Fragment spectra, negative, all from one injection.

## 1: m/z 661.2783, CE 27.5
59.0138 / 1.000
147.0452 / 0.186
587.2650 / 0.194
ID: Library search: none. Formula candidates: C24H45N4O17- (score 0.29, explains 82%). Fragments with one fitting formula: 59.0138 C2H3O2-.

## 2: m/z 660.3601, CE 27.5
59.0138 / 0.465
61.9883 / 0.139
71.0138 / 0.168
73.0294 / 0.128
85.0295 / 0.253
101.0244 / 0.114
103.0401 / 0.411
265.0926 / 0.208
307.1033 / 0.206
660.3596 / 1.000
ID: Ion formula probably C32H54NO13-.
Fragment ions: 660.3596 = C32H54NO13- (precursor); 307.1033 = C12H19O9-; 103.0401 = C4H7O3-; 101.0244 = C4H5O3-; 85.0295 = C4H5O2-; 73.0294 = C3H5O2-; 71.0138 = C3H3O2-; 59.0138 = C2H3O2-

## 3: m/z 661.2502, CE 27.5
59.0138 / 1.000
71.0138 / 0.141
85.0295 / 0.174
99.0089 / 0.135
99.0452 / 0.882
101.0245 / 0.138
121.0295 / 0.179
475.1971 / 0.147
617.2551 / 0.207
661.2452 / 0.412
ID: [M-H]- of C33H42O14; probably Azadirachtin H, CC=C(C)C(=O)OC1CC(OC(C)=O)C2(C(=O)OC)COC3C2C12COC(O)C2C(C)(C12OC1(C)C1CC2OC2OC=CC21O)C3O or a near isomer.
Candidates for C33H42O14 [M-H]-, with the chance of each: Azadirachtin H, CC=C(C)C(=O)OC1CC(OC(C)=O)C2(C(=O)OC)COC3C2C12COC(O)C2C(C)(C12OC1(C)C1CC2OC2OC=CC21O)C3O, p=10%; azadirachtin B, CC=C(C)C(=O)OC1CC(O)C23COC(C(=O)OC)C2C(C)(C24OC2(C)C2CC4OC4OC=CC42O)C(O)C2OCC1(C(=O)OC)C23, p=4%; not listed, p=86%
Fragment ions: 661.2452 = C33H41O14- (precursor); 475.1971 = C25H31O9-; 121.0295 = C7H5O2-; 101.0245 = C4H5O3-; 99.0452 = C5H7O2-; 99.0089 = C4H3O3-; 85.0295 = C4H5O2-; 71.0138 = C3H3O2-; 59.0138 = C2H3O2-

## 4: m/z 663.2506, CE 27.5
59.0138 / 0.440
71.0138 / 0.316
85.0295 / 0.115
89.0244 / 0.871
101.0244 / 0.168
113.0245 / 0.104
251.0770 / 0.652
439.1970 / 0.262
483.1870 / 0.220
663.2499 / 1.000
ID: Ion formula probably C29H43O17-.
Fragment ions: 663.2499 = C29H43O17- (precursor); 483.1870 = C23H31O11-; 251.0770 = C9H15O8-; 113.0245 = C5H5O3-; 101.0244 = C4H5O3-; 89.0244 = C3H5O3-; 85.0295 = C4H5O2-; 71.0138 = C3H3O2-; 59.0138 = C2H3O2-

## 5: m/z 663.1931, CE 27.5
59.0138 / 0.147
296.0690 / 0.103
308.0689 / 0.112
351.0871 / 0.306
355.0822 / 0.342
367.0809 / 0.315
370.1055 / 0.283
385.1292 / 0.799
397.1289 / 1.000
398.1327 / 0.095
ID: Ion formula probably C31H35O16-.

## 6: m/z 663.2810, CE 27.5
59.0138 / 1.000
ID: Ion formula probably C37H43O11-.
Fragment ions: 59.0138 = C2H3O2-

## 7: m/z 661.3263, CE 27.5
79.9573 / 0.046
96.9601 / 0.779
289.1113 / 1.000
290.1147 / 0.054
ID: Ion C32H53O12S-, likely [M-H]- of C32H54O12S; structure open.

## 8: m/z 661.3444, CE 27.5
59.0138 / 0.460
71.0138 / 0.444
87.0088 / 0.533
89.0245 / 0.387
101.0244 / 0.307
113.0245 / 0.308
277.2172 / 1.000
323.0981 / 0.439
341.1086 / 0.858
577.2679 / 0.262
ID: Ion formula probably C32H53O14-.
Fragment ions: 577.2679 = C30H41O11- loss of C2H12O3; 277.2172 = C18H29O2-; 113.0245 = C5H5O3-; 101.0244 = C4H5O3-; 89.0245 = C3H5O3-; 87.0088 = C3H3O3-; 71.0138 = C3H3O2-; 59.0138 = C2H3O2-

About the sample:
Species named by the depositors: Melia azedarach
Instrument: Q Exactive
Project: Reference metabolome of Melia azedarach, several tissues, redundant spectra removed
